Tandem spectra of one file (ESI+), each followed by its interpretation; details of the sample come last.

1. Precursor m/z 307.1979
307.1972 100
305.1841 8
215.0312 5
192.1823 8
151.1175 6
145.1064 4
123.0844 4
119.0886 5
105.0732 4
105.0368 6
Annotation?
Not annotated. Retention time: 270 s.

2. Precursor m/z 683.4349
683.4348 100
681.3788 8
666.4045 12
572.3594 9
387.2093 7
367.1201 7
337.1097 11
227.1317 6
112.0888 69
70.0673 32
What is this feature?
Small ions: 70.0673 C4H8N+. Possible markers: 70.0673 (proline immonium). Tentative formulas, best first: C38H59N4O7+, score 0.08. Retention time: 311 s.

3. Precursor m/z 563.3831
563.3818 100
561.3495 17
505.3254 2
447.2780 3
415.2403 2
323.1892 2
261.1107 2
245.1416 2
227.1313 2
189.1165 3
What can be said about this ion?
Unassigned. Retention time: 319 s.

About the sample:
Species: Homo sapiens
Instrument: maXis
Preparation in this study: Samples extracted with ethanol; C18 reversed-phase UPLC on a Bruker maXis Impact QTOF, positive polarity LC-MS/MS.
Sample metadata: material: oral cavity swab; method: C18 RP-UPLC maXis Impact positive mode; clinical group: healthy late preterm infant
Tags: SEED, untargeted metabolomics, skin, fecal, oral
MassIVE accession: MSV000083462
